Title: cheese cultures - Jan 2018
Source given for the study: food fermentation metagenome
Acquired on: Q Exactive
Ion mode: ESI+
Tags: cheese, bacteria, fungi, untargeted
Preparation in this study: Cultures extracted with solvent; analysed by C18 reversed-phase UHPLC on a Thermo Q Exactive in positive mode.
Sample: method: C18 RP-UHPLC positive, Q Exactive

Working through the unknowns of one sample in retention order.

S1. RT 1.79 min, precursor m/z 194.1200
1) (58.066, 17.0) [C3H8N+ loss of C8H8O2]
2) (70.065, 3.1) [C4H8N+ loss of C7H8O2]
3) (84.081, 2.5) [C5H10N+ loss of C6H6O2]
4) (135.044, 58.8) [C8H7O2+ loss of C3H9N]
5) (141.970, 2.6)
6) (188.924, 2.4)
7) (194.117, 100.0) [precursor]
What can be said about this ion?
Likely formula C11H15NO2 ([M+H]+, ion C11H16NO2+).
Ranked candidates for C11H15NO2 [M+H]+: Butyl 4-aminobenzoate, CCCCOC(=O)c1ccc(N)cc1, p=0.15 | pentyl pyridine-4-carboxylate, CCCCCOC(=O)c1ccncc1, p=0.07 | none of these, p=0.78

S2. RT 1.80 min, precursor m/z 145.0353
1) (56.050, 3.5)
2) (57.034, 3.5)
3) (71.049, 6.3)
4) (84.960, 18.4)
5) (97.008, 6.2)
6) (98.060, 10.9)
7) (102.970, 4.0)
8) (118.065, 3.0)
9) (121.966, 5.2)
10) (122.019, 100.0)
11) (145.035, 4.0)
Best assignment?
Low-mass fragments fit 71.049 C4H7O+.

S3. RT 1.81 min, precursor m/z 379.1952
1) (70.065, 62.9) [C4H8N+]
2) (72.081, 44.3) [C4H10N+]
3) (84.044, 24.6) [C4H6NO+]
4) (84.081, 18.3) [C5H10N+]
5) (86.096, 16.6) [C5H12N+]
6) (102.055, 19.7) [C4H8NO2+]
7) (104.053, 16.9)
8) (110.071, 18.2) [C5H8N3+]
9) (129.102, 25.5) [C6H13N2O+]
10) (133.032, 8.5)
11) (150.058, 48.0)
12) (151.048, 7.2) [C5H8N2NaO2+]
13) (152.031, 6.5) [C5H7NNaO3+]
14) (157.134, 5.9) [C8H17N2O+]
15) (169.059, 22.7) [C5H10N2NaO3+]
16) (183.112, 33.1)
17) (201.123, 26.4) [C9H17N2O3+ loss of C7H11N2NaO2]
18) (202.127, 8.8)
19) (248.101, 58.1) [C10H15N3NaO3+ loss of C6H13NO2]
20) (266.111, 65.7) [C10H17N3NaO4+ loss of C6H11NO]
21) (361.184, 7.1) [C16H26N4NaO4+ loss of H2O]
22) (379.195, 100.0) [precursor]
Best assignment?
Best ion formula, uncertain: C16H28N4NaO5+.
Ranked candidates for C16H28N4O5 [M+Na]+: Leu-Pro-Gln, CC(C)CC(N)C(=O)N1CCCC1C(=O)NC(CCC(N)=O)C(=O)O, p=0.09 | Ile-Pro-Gln, CCC(C)C(N)C(=O)N1CCCC1C(=O)NC(CCC(N)=O)C(=O)O, p=0.07 | CCC(C)C(N)C(=O)N1CCCC1C(=O)NC(CCC(=O)O)C(N)=O (in silico), p=0.05 | none of these, p=0.79

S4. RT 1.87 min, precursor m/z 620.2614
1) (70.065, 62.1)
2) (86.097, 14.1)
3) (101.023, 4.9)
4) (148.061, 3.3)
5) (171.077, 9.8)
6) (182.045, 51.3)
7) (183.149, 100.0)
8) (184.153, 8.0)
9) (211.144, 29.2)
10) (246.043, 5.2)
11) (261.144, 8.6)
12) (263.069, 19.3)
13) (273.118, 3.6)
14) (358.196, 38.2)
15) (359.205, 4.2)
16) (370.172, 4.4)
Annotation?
Low-mass fragments fit 171.077 C7H11N2O3+, 86.097 C5H12N+, 70.065 C4H8N+. Possible markers: 70.065 (proline immonium).

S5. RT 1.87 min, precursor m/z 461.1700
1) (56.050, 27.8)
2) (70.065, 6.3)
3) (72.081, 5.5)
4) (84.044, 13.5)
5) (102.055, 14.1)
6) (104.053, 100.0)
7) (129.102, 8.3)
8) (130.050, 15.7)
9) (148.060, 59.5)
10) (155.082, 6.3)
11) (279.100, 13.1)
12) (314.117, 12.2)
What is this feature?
Formula candidates: C18H29N4O8S+, score 0.16. Low-mass fragments fit 155.082 C7H11N2O2+, 148.060 C5H10NO4+, 130.050 C5H8NO3+, 129.102 C6H13N2O+, 102.055 C4H8NO2+, 84.044 C4H6NO+, 72.081 C4H10N+, 70.065 C4H8N+, 56.050 C3H6N+.

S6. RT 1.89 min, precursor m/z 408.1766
1) (70.065, 100.0) [C4H8N+]
2) (72.081, 3.2)
3) (84.044, 5.0) [C4H6NO+]
4) (84.081, 11.8) [C5H10N+]
5) (86.097, 5.3) [C5H12N+]
6) (110.071, 6.1) [C5H8N3+]
7) (116.071, 7.2) [C5H10NO2+]
8) (129.102, 11.6) [C6H13N2O+]
9) (133.061, 5.6) [C4H9N2O3+]
10) (136.076, 29.4) [C8H10NO+]
11) (148.060, 5.2) [C5H10NO4+]
12) (233.128, 12.4) [C13H17N2O2+ loss of C6H9NO5]
13) (245.113, 81.3) [C10H17N2O5+ loss of C9H9NO2]
14) (261.123, 7.2) [C14H17N2O3+ loss of C5H9NO4]
15) (408.171, 9.8)
Annotation?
[M+H]+ of C19H25N3O7; a weak lead is Tyr-Pro-Glu, NC(Cc1ccc(O)cc1)C(=O)N1CCCC1C(=O)NC(CCC(=O)O)C(=O)O or something close to it. Likely class: Polypeptides.
Ranked candidates for C19H25N3O7 [M+H]+: Tyr-Pro-Glu, NC(Cc1ccc(O)cc1)C(=O)N1CCCC1C(=O)NC(CCC(=O)O)C(=O)O, p=0.45 | none of these, p=0.55

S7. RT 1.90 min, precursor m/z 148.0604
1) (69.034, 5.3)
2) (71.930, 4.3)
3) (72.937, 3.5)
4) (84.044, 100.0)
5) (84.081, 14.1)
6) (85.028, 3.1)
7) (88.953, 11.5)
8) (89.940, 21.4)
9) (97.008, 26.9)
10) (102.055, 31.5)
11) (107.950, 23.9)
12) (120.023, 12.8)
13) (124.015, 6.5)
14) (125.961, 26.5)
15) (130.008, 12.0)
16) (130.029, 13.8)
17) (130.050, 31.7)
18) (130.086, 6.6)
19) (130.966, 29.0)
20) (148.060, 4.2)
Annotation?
[M+H]+ of C5H9NO4; a weak lead is glutamic acid, NC(CCC(=O)O)C(=O)O or something close to it.

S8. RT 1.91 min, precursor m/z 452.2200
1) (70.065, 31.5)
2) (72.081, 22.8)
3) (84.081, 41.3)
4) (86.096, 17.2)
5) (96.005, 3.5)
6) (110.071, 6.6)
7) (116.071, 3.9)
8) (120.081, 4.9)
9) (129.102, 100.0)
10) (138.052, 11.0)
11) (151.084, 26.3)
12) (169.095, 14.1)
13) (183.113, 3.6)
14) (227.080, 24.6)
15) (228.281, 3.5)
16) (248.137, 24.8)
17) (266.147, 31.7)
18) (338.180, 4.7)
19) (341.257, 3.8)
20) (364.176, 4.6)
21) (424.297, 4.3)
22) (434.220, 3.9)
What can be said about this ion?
Low-mass fragments fit 129.102 C6H13N2O+, 110.071 C5H8N3+, 86.096 C5H12N+, 84.081 C5H10N+, 72.081 C4H10N+, 70.065 C4H8N+. Possible markers: 86.096 (leucine or isoleucine immonium), 84.081 (lysine or pipecolate immonium), 70.065 (proline immonium).

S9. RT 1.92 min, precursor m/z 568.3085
1) (70.065, 36.7) [C4H8N+]
2) (84.044, 7.0) [C4H6NO+]
3) (86.096, 22.0) [C5H12N+]
4) (101.071, 7.0) [C4H9N2O+]
5) (116.071, 15.4) [C5H10NO2+]
6) (181.061, 6.9) [C8H9N2O3+]
7) (197.103, 3.2)
8) (198.087, 11.5) [C8H12N3O3+]
9) (213.123, 100.0) [C10H17N2O3+]
10) (214.127, 5.4)
11) (225.098, 17.3) [C9H13N4O3+]
12) (226.082, 13.9) [C9H12N3O4+]
13) (243.109, 26.1) [C9H15N4O4+]
14) (311.170, 3.8)
15) (338.182, 7.0)
16) (356.193, 14.6) [C15H26N5O5+]
Best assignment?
[M+H]+ of C25H41N7O8; a weak lead is CCC(C)C(NC(=O)C(CC(N)=O)NC(=O)C(N)CCC(N)=O)C(=O)N1CCCC1C(=O)N1CCCC1C(=O)O or something close to it. Likely class: Polypeptides.
Ranked candidates for C25H41N7O8 [M+H]+: CCC(C)C(NC(=O)C(CC(N)=O)NC(=O)C(N)CCC(N)=O)C(=O)N1CCCC1C(=O)N1CCCC1C(=O)O, p=0.17 | CC(C)CC(NC(=O)C(CC(N)=O)NC(=O)C(N)CCC(N)=O)C(=O)N1CCCC1C(=O)N1CCCC1C(=O)O (in silico), p=0.04 | none of these, p=0.79

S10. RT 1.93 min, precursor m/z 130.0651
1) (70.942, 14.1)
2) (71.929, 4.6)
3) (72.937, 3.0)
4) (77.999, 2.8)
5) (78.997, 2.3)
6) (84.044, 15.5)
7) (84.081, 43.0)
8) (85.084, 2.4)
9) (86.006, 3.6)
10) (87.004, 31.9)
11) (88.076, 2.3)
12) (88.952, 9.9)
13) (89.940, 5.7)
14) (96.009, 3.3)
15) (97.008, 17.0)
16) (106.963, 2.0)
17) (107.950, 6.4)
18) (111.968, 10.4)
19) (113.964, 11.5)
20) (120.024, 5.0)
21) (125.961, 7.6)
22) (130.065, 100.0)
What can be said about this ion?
Best ion formula, uncertain: C9H8N+. This spectrum alone may not be enough to confirm it. Some main peaks are unassigned, so the spectrum may be mixed.

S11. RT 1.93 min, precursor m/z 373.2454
1) (70.065, 23.5) [C4H8N+]
2) (72.081, 6.7) [C4H10N+]
3) (84.044, 18.8) [C4H6NO+]
4) (84.081, 24.7) [C5H10N+]
5) (86.096, 90.5) [C5H12N+]
6) (101.071, 7.1) [C4H9N2O+]
7) (116.070, 7.9) [C5H10NO2+]
8) (129.102, 20.5) [C6H13N2O+]
9) (130.050, 55.3) [C5H8NO3+]
10) (147.076, 100.0) [C5H11N2O3+]
11) (199.181, 29.9) [C11H23N2O+ loss of C6H10N2O4]
12) (227.176, 7.2) [C12H23N2O2+ loss of C5H10N2O3]
13) (260.161, 13.2) [C11H22N3O4+ loss of C6H11NO]
Identity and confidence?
[M+H]+ of C17H32N4O5; a weak lead is Ile-Ile-Gln, CCC(C)C(N)C(=O)NC(C(=O)NC(CCC(N)=O)C(=O)O)C(C)CC or something close to it. Likely class: Polypeptides.
Ranked candidates for C17H32N4O5 [M+H]+: Ile-Ile-Gln, CCC(C)C(N)C(=O)NC(C(=O)NC(CCC(N)=O)C(=O)O)C(C)CC, p=0.12 | Ile-Leu-Gln, CCC(C)C(N)C(=O)NC(CC(C)C)C(=O)NC(CCC(N)=O)C(=O)O, p=0.04 | Leu-Leu-Gln, CC(C)CC(N)C(=O)NC(CC(C)C)C(=O)NC(CCC(N)=O)C(=O)O, p=0.03 | none of these, p=0.81

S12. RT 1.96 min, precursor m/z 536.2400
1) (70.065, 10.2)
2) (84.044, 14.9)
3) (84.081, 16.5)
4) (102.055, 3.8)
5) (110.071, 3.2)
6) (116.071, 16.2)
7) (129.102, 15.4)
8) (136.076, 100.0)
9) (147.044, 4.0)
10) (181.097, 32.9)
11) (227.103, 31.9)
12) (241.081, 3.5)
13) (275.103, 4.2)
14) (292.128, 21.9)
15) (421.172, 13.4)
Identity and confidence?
Low-mass fragments fit 136.076 C8H10NO+, 129.102 C6H13N2O+, 116.071 C5H10NO2+, 84.081 C5H10N+, 84.044 C4H6NO+, 70.065 C4H8N+. Possible markers: 136.076 (tyrosine immonium), 84.081 (lysine or pipecolate immonium).

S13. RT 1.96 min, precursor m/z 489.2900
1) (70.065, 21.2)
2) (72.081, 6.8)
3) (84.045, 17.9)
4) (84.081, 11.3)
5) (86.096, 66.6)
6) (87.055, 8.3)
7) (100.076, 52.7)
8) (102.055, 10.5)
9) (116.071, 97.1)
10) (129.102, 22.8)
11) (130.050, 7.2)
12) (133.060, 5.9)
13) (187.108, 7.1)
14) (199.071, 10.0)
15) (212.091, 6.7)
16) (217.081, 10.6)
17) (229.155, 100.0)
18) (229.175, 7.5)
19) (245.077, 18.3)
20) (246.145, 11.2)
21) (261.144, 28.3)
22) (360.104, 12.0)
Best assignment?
Low-mass fragments fit 130.050 C5H8NO3+, 129.102 C6H13N2O+, 116.071 C5H10NO2+, 102.055 C4H8NO2+, 100.076 C5H10NO+, 87.055 C3H7N2O+, 86.096 C5H12N+, 84.081 C5H10N+, 84.045 C4H6NO+, 70.065 C4H8N+. Possible markers: 86.096 (leucine or isoleucine immonium), 84.045 (glutamate or glutamine fragment), 70.065 (proline immonium).

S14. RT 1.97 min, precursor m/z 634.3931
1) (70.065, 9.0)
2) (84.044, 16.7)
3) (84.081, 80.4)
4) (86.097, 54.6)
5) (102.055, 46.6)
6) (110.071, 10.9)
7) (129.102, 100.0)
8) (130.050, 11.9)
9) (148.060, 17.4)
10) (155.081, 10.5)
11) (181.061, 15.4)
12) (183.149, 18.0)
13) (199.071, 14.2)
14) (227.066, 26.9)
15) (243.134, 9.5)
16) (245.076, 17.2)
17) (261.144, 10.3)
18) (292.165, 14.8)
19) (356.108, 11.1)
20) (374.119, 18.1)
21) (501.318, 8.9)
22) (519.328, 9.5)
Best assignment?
Low-mass fragments fit 155.081 C7H11N2O2+, 130.050 C5H8NO3+, 129.102 C6H13N2O+, 110.071 C5H8N3+, 102.055 C4H8NO2+, 86.097 C5H12N+, 84.081 C5H10N+, 84.044 C4H6NO+, 70.065 C4H8N+. Possible markers: 86.097 (leucine or isoleucine immonium), 84.081 (lysine or pipecolate immonium), 84.044 (glutamate or glutamine fragment).

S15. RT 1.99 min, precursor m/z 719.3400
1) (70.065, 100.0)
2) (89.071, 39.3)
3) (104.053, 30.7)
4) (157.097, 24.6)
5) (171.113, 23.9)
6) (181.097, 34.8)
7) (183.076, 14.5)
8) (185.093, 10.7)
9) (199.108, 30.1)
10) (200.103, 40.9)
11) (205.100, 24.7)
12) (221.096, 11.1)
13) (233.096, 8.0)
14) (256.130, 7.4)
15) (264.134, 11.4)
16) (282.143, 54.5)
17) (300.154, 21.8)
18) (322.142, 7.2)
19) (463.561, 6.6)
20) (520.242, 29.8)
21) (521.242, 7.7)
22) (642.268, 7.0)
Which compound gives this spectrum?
Low-mass fragments fit 171.113 C8H15N2O2+, 157.097 C7H13N2O2+, 89.071 C3H9N2O+, 70.065 C4H8N+. Possible markers: 70.065 (proline immonium).

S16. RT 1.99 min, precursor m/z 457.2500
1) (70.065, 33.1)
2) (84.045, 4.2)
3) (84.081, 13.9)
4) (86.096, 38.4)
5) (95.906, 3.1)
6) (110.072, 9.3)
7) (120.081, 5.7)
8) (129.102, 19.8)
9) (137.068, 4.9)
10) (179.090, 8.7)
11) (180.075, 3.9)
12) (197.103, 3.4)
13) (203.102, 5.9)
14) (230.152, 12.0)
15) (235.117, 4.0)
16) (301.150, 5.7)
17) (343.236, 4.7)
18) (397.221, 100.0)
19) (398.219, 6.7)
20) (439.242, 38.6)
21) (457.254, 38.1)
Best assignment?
Low-mass fragments fit 129.102 C6H13N2O+, 120.081 C8H10N+, 86.096 C5H12N+, 84.081 C5H10N+, 70.065 C4H8N+. Possible markers: 86.096 (leucine or isoleucine immonium), 70.065 (proline immonium).

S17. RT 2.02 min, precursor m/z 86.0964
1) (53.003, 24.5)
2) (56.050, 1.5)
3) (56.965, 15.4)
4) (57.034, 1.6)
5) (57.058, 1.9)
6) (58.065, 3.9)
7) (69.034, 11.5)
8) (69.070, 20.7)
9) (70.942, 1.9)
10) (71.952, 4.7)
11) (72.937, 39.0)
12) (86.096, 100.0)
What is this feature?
Composition C5H12N+; not identified further.

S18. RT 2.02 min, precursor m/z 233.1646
1) (70.065, 9.9) [C4H8N+ loss of C10H13NO]
2) (72.081, 4.4) [C4H10N+ loss of C10H11NO]
3) (84.960, 4.9)
4) (86.096, 89.8) [C5H12N+ loss of C9H9NO]
5) (87.100, 4.2)
6) (90.055, 21.6)
7) (109.065, 4.0)
8) (120.081, 100.0) [C8H10N+ loss of C6H11NO]
9) (121.084, 3.6)
10) (145.008, 4.2)
11) (163.017, 7.9)
12) (164.984, 3.2)
13) (181.029, 4.1)
14) (198.113, 7.3)
15) (205.065, 9.9)
16) (216.124, 5.1)
What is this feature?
Best ion formula, uncertain: C14H21N2O+.
Ranked candidates for C14H20N2O [M+H]+: 2-amino-3-phenyl-1-piperidin-1-ylpropan-1-one, NC(Cc1ccccc1)C(=O)N1CCCCC1, p=0.28 | 2-amino-1-(2,3-dihydroindol-1-yl)-4-methylpentan-1-one, CC(C)CC(N)C(=O)N1CCc2ccccc21, p=0.04 | none of these, p=0.68

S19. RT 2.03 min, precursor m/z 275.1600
1) (68.050, 11.4) [C4H6N+]
2) (70.065, 56.5) [C4H8N+]
3) (72.081, 14.3) [C4H10N+]
4) (84.044, 18.1) [C4H6NO+ loss of C8H17NO4]
5) (84.081, 40.6) [C5H10N+ loss of C7H13NO5]
6) (85.076, 6.2) [C4H9N2+ loss of C8H14O5]
7) (86.060, 9.8) [C4H8NO+ loss of C8H15NO4]
8) (86.096, 33.1) [C5H12N+ loss of C7H11NO5]
9) (110.071, 20.2)
10) (113.060, 47.6) [C6H9O2+ loss of C6H14N2O3]
11) (114.055, 20.3) [C5H8NO2+ loss of C7H15NO3]
12) (116.071, 20.7) [C5H10NO2+ loss of C7H13NO3]
13) (120.081, 41.1) [C8H10N+ loss of C4H13NO5]
14) (129.102, 100.0) [C6H13N2O+ loss of C6H10O4]
15) (130.086, 33.2) [C6H12NO2+ loss of C6H11NO3]
16) (131.081, 27.2) [C5H11N2O2+ loss of C7H12O3]
17) (144.066, 5.8) [C6H10NO3+ loss of C6H13NO2]
18) (145.097, 12.5) [C6H13N2O2+ loss of C6H10O3]
19) (146.081, 22.4) [C6H12NO3+ loss of C6H11NO2]
20) (162.077, 10.7) [C6H12NO4+ loss of C6H11NO]
21) (163.107, 20.5) [C6H15N2O3+ loss of C6H8O2]
22) (259.107, 11.7)
Annotation?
Likely formula C12H22N2O5 ([M+H]+, ion C12H23N2O5+). Likely class: Carboxylic acids and derivatives.

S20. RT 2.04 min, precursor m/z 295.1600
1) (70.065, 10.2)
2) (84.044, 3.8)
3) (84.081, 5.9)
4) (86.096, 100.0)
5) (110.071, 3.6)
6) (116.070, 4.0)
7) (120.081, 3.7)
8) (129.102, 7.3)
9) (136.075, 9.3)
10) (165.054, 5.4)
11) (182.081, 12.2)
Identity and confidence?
Formula candidates: C10H23N4O6+, score 0.09. Low-mass fragments fit 136.075 C8H10NO+, 129.102 C6H13N2O+, 86.096 C5H12N+, 84.081 C5H10N+, 70.065 C4H8N+. Possible markers: 86.096 (leucine or isoleucine immonium).

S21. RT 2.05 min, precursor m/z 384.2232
1) (69.070, 7.5) [C5H9+]
2) (70.065, 26.6) [C4H8N+]
3) (72.081, 66.4) [C4H10N+]
4) (84.045, 3.2)
5) (84.081, 13.4) [C5H10N+]
6) (86.096, 100.0) [C5H12N+]
7) (113.060, 14.3) [C6H9O2+]
8) (116.070, 4.5) [C5H10NO2+]
9) (129.102, 27.9) [C6H13N2O+]
10) (143.118, 3.6)
11) (156.077, 7.5) [C6H10N3O2+]
12) (157.097, 11.8) [C7H13N2O2+]
13) (171.113, 17.1) [C8H15N2O2+]
14) (214.118, 17.5) [C9H16N3O3+ loss of C8H14N2O2]
15) (271.139, 7.5) [C11H19N4O4+ loss of C6H11NO]
Annotation?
Best ion formula, uncertain: C17H30N5O5+.
Ranked candidates for C17H29N5O5 [M+H]+: CCC(C)C1NC(=O)CNC(=O)CNC(=O)C(C(C)C)NC(=O)CNC1=O (in silico), p=0.05 | CCC(C)C1NC(=O)CNC(=O)C(C(C)C)NC(=O)CNC(=O)CNC1=O (in silico), p=0.05 | none of these, p=0.90

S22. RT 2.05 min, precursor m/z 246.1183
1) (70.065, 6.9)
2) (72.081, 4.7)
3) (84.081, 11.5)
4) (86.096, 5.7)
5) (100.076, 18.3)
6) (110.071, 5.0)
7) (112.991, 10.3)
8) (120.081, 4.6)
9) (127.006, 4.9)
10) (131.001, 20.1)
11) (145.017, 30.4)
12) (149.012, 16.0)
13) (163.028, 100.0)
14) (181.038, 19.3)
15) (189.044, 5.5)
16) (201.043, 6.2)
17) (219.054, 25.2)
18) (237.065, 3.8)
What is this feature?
No confident match or formula.
